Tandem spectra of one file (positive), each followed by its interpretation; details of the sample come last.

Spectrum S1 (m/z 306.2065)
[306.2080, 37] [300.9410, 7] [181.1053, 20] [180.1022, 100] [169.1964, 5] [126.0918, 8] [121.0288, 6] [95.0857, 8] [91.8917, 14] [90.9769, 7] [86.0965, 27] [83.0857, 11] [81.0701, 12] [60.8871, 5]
Tentative composition C18H28NO3+. It comes off at 4.2 min.
Structure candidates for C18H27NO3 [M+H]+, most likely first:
2-[methyl(octanoyl)amino]-3-phenylpropanoic acid, CCCCCCCC(=O)N(C)C(Cc1ccccc1)C(=O)O 0.06
Phe-C9:0, CCCCCCCCC(=O)NC(Cc1ccccc1)C(=O)O 0.04
not listed 0.90
Assigned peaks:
81.0701 C6H9+
83.0857 C6H11+
86.0965 C5H12N+
95.0857 C7H11+
121.0288 C7H5O2+
126.0918 C7H12NO+
169.1964 C12H25+
180.1022 C10H14NO2+
306.2080 C18H28NO3+ precursor

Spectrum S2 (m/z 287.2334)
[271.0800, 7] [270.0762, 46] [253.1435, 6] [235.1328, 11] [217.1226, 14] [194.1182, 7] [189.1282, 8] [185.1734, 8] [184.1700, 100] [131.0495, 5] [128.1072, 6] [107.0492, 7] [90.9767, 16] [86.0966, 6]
Ion C15H31N2O3+, likely [M+H]+ of C15H30N2O3; structure open. Likely class: Carboxylic acids and derivatives. It comes off at 3.2 min.
Structure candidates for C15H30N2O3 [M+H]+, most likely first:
carboxymethyl-dimethyl-[3-(octanoylamino)propyl]azanium, CCCCCCCC(=O)NCCC[N+](C)(C)CC(=O)[O-] 0.48
not listed 0.52
Assigned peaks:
86.0966 C5H12N+
107.0492 C7H7O+
128.1072 C7H14NO+
131.0495 C9H7O+
184.1700 C11H22NO+

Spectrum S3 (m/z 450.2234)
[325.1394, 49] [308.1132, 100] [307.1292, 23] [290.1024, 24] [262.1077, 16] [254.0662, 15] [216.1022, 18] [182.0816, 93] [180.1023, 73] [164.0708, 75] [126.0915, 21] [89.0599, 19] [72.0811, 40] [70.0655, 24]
Ranked ion formulas (unconfirmed): C22H32N3O7+ 0.57. The first would be C22H31N3O7 as [M+H]+. If C22H32N3O7+: peaks explained: 325.1394 C15H21N2O6+, 308.1132 C15H18NO6+, 307.1292 C15H19N2O5+, 290.1024 C15H16NO5+, 262.1077 C14H16NO4+, 254.0662 C11H12NO6+, 216.1022 C13H14NO2+, 182.0816 C9H12NO3+, 180.1023 C10H14NO2+, 164.0708 C9H10NO2+, 126.0915 C7H12NO+, 89.0599 C4H9O2+, 72.0811 C4H10N+, 70.0655 C4H8N+. It comes off at 3.1 min.

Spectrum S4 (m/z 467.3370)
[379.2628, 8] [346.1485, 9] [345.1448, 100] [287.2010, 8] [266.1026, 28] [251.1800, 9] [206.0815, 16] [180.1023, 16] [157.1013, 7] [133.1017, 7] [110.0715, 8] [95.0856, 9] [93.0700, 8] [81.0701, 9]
Tentative composition C27H47O6+. Some main peaks are unassigned, so the spectrum may be mixed. It comes off at 3.6 min.

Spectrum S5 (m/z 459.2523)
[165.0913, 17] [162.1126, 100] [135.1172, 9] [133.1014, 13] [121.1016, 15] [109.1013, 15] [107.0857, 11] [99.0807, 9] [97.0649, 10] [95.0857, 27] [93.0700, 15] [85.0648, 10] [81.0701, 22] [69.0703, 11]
Ranked ion formulas (unconfirmed): C22H39N2O6S+ 0.56. The first would be C22H38N2O6S as [M+H]+. If C22H39N2O6S+: fragment formulas: 165.0913 C10H13O2+, 162.1126 C7H16NO3+, 135.1172 C10H15+, 133.1014 C10H13+, 121.1016 C9H13+, 109.1013 C8H13+, 107.0857 C8H11+, 99.0807 C6H11O+, 97.0649 C6H9O+, 95.0857 C7H11+, 93.0700 C7H9+, 85.0648 C5H9O+, 81.0701 C6H9+, 69.0703 C5H9+. It comes off at 4.3 min.

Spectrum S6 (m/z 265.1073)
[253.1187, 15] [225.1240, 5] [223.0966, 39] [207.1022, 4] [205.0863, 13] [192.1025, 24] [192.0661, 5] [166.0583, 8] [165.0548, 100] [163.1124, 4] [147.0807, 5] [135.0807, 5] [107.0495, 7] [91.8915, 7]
Ion C14H17O5+, likely [M+H]+ of C14H16O5; structure open. It comes off at 3.4 min.
Assigned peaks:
107.0495 C7H7O+
135.0807 C9H11O+
147.0807 C10H11O+
163.1124 C11H15O+
165.0548 C9H9O3+
205.0863 C12H13O3+ loss of C2H4O2
207.1022 C12H15O3+ loss of C2H2O2
223.0966 C12H15O4+ loss of C2H2O

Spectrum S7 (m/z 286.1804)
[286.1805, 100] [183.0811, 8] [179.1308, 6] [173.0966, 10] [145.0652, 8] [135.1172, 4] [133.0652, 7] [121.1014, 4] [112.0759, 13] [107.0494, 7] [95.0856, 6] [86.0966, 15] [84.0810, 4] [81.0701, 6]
Ion C18H24NO2+, likely [M+H]+ of C18H23NO2; structure open. It comes off at 4.4 min.
Structure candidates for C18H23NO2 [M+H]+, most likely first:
O=C(C=CC=CCCc1ccc(O)cc1)N1CCCCC1 (in silico) 0.07
O=C(C=CC=CCCc1cccc(O)c1)N1CCCCC1 (in silico) 0.05
not listed 0.88
Assigned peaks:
81.0701 C6H9+
84.0810 C5H10N+
86.0966 C5H12N+
95.0856 C7H11+
107.0494 C7H7O+
112.0759 C6H10NO+
121.1014 C9H13+
133.0652 C9H9O+
135.1172 C10H15+
145.0652 C10H9O+
173.0966 C12H13O+
179.1308 C11H17NO+•
183.0811 C13H11O+
286.1805 C18H24NO2+ precursor

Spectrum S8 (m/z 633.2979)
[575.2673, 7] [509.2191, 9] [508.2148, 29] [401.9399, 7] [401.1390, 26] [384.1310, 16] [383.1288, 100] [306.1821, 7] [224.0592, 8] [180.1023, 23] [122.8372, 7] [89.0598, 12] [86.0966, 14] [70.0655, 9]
Small ions: 89.0598 C4H9O2+, 86.0966 C5H12N+, 70.0655 C4H8N+. It comes off at 3.4 min.

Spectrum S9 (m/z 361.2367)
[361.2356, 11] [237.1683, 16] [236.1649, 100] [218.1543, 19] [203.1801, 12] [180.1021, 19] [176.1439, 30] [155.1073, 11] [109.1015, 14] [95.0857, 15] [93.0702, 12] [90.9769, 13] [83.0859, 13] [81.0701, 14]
The ion is C22H33O4+. This scan alone may not settle the call. Some main peaks are unassigned, so the spectrum may be mixed. It comes off at 4.5 min.

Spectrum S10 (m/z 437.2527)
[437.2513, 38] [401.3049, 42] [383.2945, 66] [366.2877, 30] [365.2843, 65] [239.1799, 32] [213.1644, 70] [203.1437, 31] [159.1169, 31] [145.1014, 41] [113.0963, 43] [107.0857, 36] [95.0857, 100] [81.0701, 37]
Small ions: 159.1169 C12H15+, 145.1014 C11H13+, 113.0963 C7H13O+, 107.0857 C8H11+, 95.0857 C7H11+, 81.0701 C6H9+. It comes off at 3.9 min.

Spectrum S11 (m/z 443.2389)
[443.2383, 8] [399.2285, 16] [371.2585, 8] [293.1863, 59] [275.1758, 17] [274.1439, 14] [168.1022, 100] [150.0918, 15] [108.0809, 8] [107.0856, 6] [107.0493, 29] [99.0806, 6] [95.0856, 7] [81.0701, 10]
Tentative composition C24H36NaO6+. This scan alone may not settle the call. Some main peaks are unassigned, so the spectrum may be mixed. It comes off at 3.8 min.

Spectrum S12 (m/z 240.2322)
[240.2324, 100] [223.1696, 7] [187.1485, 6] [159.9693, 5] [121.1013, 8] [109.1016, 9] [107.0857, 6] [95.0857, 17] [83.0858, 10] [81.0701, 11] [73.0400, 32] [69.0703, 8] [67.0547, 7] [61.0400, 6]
Tentative composition C15H30NO+. It comes off at 4.3 min.
Assigned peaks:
67.0547 C5H7+
69.0703 C5H9+
81.0701 C6H9+
83.0858 C6H11+
95.0857 C7H11+
107.0857 C8H11+
109.1016 C8H13+
121.1013 C9H13+
240.2324 C15H30NO+ precursor

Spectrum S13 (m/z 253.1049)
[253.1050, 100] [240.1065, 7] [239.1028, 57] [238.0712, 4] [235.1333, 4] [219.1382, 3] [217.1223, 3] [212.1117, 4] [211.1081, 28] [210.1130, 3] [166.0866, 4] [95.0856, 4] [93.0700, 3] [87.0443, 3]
Tentative composition C11H18NaO5+. The call may need more than this one scan. It comes off at 2.9 min.

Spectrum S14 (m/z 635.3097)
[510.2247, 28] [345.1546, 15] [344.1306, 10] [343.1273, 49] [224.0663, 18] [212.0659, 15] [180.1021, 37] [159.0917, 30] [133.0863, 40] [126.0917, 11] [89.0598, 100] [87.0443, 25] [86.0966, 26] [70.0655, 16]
Tentative composition C34H43N4O8+. It comes off at 3.4 min.
Assigned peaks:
70.0655 C4H8N+
86.0966 C5H12N+
87.0443 C4H7O2+
126.0917 C7H12NO+
159.0917 C10H11N2+
180.1021 C10H14NO2+
224.0663 C9H10N3O4+
343.1273 C15H21NO8+•
345.1546 C16H25O8+
510.2247 C27H32N3O7+

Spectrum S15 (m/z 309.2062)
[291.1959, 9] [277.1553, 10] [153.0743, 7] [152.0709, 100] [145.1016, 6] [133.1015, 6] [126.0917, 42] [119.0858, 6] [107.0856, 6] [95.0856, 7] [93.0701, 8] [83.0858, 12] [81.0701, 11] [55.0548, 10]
The ion is C18H29O4+. Some main peaks are unassigned, so the spectrum may be mixed. It comes off at 3.3 min.

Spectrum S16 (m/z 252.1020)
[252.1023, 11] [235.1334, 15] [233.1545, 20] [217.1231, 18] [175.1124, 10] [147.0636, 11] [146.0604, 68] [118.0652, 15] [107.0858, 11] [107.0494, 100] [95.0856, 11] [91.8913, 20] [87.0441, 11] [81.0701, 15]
Ranked ion formulas (unconfirmed): C16H14NO2+ 0.47. Small ions: 118.0652 C8H8N+, 107.0494 C7H7O+, 95.0856 C7H11+, 87.0441 C4H7O2+, 81.0701 C6H9+. It comes off at 4.0 min.

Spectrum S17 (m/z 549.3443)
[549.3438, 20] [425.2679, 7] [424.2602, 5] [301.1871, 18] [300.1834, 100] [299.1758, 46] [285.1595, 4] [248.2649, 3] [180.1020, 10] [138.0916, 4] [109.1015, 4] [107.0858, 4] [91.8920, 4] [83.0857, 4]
Ranked ion formulas (unconfirmed): C32H45N4O4+ 0.11. It comes off at 3.7 min.

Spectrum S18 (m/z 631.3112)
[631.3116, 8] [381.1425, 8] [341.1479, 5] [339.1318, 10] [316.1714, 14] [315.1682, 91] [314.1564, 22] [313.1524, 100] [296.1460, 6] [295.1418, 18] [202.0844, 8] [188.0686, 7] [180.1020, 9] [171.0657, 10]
Tentative composition C33H44N4NaO7+. It comes off at 3.9 min.
Assigned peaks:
171.0657 C8H11O4+
180.1020 C10H14NO2+
188.0686 C9H11NNaO2+
202.0844 C10H13NNaO2+
341.1479 C17H22N2NaO4+
631.3116 C33H44N4NaO7+ precursor

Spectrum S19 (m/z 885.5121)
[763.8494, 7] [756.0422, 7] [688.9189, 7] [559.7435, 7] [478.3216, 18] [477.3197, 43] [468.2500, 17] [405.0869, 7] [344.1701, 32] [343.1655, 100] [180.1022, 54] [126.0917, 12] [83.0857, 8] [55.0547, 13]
Small ions: 126.0917 C7H12NO+, 83.0857 C6H11+, 55.0547 C4H7+. It comes off at 3.8 min.

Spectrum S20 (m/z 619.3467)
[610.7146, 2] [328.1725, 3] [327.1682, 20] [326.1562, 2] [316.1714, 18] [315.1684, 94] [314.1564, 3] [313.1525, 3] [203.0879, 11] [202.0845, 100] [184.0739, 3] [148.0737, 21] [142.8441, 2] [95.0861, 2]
[M+Na]+ of C33H48N4O6, probably Stercobilinogen, CCC1C(=O)NC(Cc2[nH]c(Cc3[nH]c(CC4NC(=O)C(C)C4CC)c(C)c3CCC(=O)O)c(CCC(=O)O)c2C)C1C. It comes off at 4.5 min.
Structure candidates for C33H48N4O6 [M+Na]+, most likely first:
Stercobilinogen, CCC1C(=O)NC(Cc2[nH]c(Cc3[nH]c(CC4NC(=O)C(C)C4CC)c(C)c3CCC(=O)O)c(CCC(=O)O)c2C)C1C 0.77
not listed 0.23
Assigned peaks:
148.0737 C7H11NNaO+
202.0845 C10H13NNaO2+
315.1684 C16H24N2NaO3+

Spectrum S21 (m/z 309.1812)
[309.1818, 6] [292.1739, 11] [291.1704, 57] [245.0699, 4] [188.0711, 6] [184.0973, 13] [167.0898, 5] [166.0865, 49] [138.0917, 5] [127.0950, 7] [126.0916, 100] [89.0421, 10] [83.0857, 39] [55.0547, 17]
Tentative composition C16H25N2O4+. The call may need more than this one scan. It comes off at 3.0 min.
Assigned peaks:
55.0547 C4H7+
83.0857 C6H11+
126.0916 C7H12NO+
138.0917 C8H12NO+
166.0865 C9H12NO2+
184.0973 C9H14NO3+
291.1704 C16H23N2O3+ loss of H2O
309.1818 C16H25N2O4+ precursor

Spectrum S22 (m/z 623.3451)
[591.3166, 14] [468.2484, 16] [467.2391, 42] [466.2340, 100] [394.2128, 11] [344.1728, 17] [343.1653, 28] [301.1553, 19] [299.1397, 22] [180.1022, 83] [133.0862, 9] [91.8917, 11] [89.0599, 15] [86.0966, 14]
Small ions: 133.0862 C6H13O3+, 89.0599 C4H9O2+, 86.0966 C5H12N+. Possible markers: 89.0599 (polyethylene glycol unit). It comes off at 3.3 min.

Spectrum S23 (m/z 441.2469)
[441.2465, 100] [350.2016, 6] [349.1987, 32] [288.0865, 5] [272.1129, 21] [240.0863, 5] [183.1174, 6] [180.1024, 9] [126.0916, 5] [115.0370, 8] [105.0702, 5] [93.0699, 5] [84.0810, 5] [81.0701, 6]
Small ions: 126.0916 C7H12NO+, 105.0702 C8H9+, 93.0699 C7H9+, 84.0810 C5H10N+, 81.0701 C6H9+. Possible markers: 84.0810 (lysine or pipecolate immonium). It comes off at 3.3 min.

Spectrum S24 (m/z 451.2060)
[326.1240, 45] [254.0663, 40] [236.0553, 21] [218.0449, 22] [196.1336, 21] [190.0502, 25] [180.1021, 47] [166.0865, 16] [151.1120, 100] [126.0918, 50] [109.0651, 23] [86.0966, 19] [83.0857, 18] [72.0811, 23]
Small ions: 151.1120 C10H15O+, 126.0918 C7H12NO+, 109.0651 C7H9O+, 86.0966 C5H12N+, 83.0857 C6H11+, 72.0811 C4H10N+. Possible markers: 86.0966 (leucine or isoleucine immonium). It comes off at 2.9 min.

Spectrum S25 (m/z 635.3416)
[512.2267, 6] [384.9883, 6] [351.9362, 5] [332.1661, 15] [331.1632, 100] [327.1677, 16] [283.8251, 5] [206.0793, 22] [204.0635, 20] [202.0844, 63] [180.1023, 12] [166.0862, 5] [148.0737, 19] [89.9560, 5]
Tentative composition C33H48N4NaO7+. This scan alone may not settle the call. It comes off at 3.8 min.
Assigned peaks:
148.0737 C7H11NNaO+
166.0862 C9H12NO2+
180.1023 C10H14NO2+
202.0844 C10H13NNaO2+
204.0635 C9H11NNaO3+
206.0793 C9H13NNaO3+

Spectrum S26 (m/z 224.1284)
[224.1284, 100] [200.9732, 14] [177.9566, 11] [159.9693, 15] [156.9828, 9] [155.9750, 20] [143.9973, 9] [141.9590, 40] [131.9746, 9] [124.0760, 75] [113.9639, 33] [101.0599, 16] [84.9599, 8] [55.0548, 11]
Tentative composition C12H18NO3+. The call may need more than this one scan. It comes off at 3.5 min.

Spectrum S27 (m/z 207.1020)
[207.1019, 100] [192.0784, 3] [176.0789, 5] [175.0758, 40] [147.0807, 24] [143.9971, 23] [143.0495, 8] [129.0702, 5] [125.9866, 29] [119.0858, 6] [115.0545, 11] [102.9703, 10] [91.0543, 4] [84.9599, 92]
Probably not a sample metabolite as such: calcium adduct ion, CaC6H19N2O3+. This scan alone may not settle the call. It comes off at 4.3 min.

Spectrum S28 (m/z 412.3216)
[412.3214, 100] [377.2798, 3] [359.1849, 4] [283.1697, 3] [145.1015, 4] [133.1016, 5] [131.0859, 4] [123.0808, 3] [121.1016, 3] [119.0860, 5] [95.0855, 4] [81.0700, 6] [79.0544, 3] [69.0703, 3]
Tentative composition C27H42NO2+. It comes off at 3.5 min.
Assigned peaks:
69.0703 C5H9+
79.0544 C6H7+
81.0700 C6H9+
95.0855 C7H11+
119.0860 C9H11+
121.1016 C9H13+
123.0808 C8H11O+
131.0859 C10H11+
133.1016 C10H13+
145.1015 C11H13+
283.1697 C19H23O2+
412.3214 C27H42NO2+ precursor

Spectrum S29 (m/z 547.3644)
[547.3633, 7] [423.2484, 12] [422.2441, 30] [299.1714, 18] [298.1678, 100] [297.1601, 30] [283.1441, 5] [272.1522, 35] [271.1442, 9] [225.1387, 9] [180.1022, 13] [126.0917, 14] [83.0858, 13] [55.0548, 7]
Small ions: 126.0917 C7H12NO+, 83.0858 C6H11+, 55.0548 C4H7+. It comes off at 3.5 min.

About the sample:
Sample origin: Homo sapiens
Acquired on: Q Exactive
Study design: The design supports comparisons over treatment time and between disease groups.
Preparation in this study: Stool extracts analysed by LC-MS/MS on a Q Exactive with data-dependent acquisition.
Clinical group: inflammatory bowel disease
Time: week 4
Material: feces
Study: Untargeted Metabolomics Samples UCSD
MassIVE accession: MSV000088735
